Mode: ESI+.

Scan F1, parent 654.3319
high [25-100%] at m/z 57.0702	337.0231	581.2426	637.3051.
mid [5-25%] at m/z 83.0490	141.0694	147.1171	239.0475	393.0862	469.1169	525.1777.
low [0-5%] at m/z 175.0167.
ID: [M+NH4]+ of C33H50O8P2; best candidate, uncertain: CC(C)(C)c1ccc(OP2(=O)OCC3(CO2)COP(=O)(Oc2ccc(C(C)(C)C)cc2C(C)(C)C)OC3)c(C(C)(C)C)c1. Confidence 0.51. It comes off at 513 s.
Chance of each structure for C33H50O8P2 [M+NH4]+: CC(C)(C)c1ccc(OP2(=O)OCC3(CO2)COP(=O)(Oc2ccc(C(C)(C)C)cc2C(C)(C)C)OC3)c(C(C)(C)C)c1 (51%) | none of these (49%)
Peaks: 637.3051 = C33H51O8P2+ (loss of NH3) | 581.2426 = C29H43O8P2+ (loss of C4H11N) | 525.1777 = C25H35O8P2+ (loss of C8H19N) | 469.1169 = C21H27O8P2+ (loss of C12H27N) | 393.0862 = C15H23O8P2+ | 337.0231 = C11H15O8P2+ | 239.0475 = C11H12O4P+ | 147.1171 = C11H15+ | 141.0694 = C11H9+ | 83.0490 = C5H7O+ | 57.0702 = C4H9+

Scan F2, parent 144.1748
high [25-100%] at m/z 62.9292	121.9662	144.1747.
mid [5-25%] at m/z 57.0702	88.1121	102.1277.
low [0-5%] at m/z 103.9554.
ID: Tentative composition C9H22N+. Much of the strong signal is not assigned to this ion. It comes off at 513 s.

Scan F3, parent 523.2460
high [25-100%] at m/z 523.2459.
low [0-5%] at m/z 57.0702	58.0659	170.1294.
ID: Likely CCCc1ccc(C2OC(C(O)CO)C3OC(c4ccc(CCC)cc4)OC(CCC)C3O2)cc1 (C29H40O6, [M+K]+). Another ion of the same compound would help confirm this. Confidence 0.72. It comes off at 517 s.
Peaks: 523.2459 = C29H40KO6+ (precursor) | 57.0702 = C4H9+

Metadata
Organism: Mus musculus
Acquired on: Q Exactive
Study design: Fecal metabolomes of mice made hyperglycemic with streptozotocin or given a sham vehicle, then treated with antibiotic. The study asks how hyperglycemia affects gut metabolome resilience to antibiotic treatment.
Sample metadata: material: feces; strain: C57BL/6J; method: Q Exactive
Study: Hyperglycemic Gut Antibiotic Resilience
Keywords: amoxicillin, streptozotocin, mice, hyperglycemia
